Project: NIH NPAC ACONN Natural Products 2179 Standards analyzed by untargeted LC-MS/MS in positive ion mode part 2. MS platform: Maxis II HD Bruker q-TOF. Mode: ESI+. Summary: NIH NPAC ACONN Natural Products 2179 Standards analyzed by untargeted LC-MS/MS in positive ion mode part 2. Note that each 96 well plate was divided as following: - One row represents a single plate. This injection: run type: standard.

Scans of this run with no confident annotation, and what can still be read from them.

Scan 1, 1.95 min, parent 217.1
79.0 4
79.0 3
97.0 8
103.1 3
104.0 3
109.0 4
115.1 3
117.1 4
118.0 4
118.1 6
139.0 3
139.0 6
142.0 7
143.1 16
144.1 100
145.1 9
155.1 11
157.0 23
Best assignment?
Best ion formula, uncertain: C12H13N2O2+. (p = 0.57)

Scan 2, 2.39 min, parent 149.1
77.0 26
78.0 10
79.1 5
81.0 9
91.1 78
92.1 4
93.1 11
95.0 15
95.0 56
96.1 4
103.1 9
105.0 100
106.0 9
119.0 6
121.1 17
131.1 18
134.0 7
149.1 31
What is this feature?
The ion is C9H9O2+. (p = 1.00)

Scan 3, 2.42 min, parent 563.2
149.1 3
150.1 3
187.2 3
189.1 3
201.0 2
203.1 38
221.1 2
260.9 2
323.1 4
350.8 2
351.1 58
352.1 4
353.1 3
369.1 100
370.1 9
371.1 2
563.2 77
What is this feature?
Best ion formula, uncertain: C25H32NaO13+. (p = 0.58)

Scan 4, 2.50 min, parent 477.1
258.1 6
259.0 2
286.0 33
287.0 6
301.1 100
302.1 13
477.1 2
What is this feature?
Tentatively Chrysoeriol glucuronide, COc1cc(-c2cc(=O)c3c(O)cc(OC4OC(C(=O)O)C(O)C(O)C4O)cc3o2)ccc1O or a related isomer (C22H20O12, [M+H]+). (p = 0.52).
Ranked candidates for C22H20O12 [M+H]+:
  Chrysoeriol glucuronide, COc1cc(-c2cc(=O)c3c(O)cc(OC4OC(C(=O)O)C(O)C(O)C4O)cc3o2)ccc1O: 0.26
  Diosmetin 7-glucuronide, COc1ccc(-c2cc(=O)c3c(O)cc(OC4OC(C(=O)O)C(O)C(O)C4O)cc3o2)cc1O: 0.17
  not listed: 0.57

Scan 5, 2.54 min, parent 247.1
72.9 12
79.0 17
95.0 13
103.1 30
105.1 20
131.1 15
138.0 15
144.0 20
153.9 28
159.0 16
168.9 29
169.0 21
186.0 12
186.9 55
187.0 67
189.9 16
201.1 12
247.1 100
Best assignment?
Best ion formula, uncertain: C14H15O4+. A better scan would help confirm this.

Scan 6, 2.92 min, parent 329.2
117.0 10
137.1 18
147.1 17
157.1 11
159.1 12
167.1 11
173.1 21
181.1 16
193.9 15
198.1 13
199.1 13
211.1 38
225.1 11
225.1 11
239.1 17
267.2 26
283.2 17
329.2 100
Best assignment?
The ion is C20H25O4+.

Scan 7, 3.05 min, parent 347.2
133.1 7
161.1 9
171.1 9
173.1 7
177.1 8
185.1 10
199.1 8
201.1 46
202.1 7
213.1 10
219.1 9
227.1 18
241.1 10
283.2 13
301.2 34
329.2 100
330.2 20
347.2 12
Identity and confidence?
Best ion formula, uncertain: C20H27O5+. A better scan would help confirm this. (p = 0.79)

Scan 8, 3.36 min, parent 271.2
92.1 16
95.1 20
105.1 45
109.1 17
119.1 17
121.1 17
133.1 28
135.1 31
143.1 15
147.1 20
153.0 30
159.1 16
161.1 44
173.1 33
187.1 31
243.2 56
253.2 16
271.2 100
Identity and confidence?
Best ion formula, uncertain: C19H27O+. (p = 0.83)

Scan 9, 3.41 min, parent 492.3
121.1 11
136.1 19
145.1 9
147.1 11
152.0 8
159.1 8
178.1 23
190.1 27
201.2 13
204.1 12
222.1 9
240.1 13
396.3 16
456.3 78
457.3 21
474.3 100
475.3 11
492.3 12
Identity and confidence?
Best ion formula, uncertain: C27H42NO7+. (p = 0.86)

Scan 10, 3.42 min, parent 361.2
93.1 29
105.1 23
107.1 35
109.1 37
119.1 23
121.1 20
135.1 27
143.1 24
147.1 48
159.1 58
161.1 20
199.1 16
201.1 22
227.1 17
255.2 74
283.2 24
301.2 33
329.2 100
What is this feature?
Best ion formula, uncertain: C22H33O4+. (p = 0.79)

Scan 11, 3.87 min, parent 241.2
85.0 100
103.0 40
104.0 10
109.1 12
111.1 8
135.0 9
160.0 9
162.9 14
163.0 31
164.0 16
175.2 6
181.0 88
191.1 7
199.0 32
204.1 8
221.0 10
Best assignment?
Best ion formula, uncertain: C15H22NaO+. This ion alone may not settle the call.

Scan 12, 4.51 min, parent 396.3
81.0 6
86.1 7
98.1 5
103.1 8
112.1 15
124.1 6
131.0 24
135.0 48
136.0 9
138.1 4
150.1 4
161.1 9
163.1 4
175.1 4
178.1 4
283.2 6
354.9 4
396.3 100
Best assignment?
Likely Piperchabamide c, O=C(C=CC=CCCCCCCC=Cc1ccc2c(c1)OCO2)N1CCCCC1 or a close isomer (C25H33NO3, [M+H]+). (p = 0.75).
Ranked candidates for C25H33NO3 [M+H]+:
  Piperchabamide c, O=C(C=CC=CCCCCCCC=Cc1ccc2c(c1)OCO2)N1CCCCC1: 0.43
  O=C(C=CC=CCCCCCCCC=Cc1ccc2c(c1)OCO2)N1CCCC1 (in silico): 0.03
  not listed: 0.54

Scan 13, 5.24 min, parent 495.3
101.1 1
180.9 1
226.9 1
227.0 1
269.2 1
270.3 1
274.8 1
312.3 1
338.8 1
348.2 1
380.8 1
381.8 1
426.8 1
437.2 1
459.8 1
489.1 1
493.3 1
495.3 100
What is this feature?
Best ion formula, uncertain: C29H45NaO3P+. This ion alone may not settle the call.
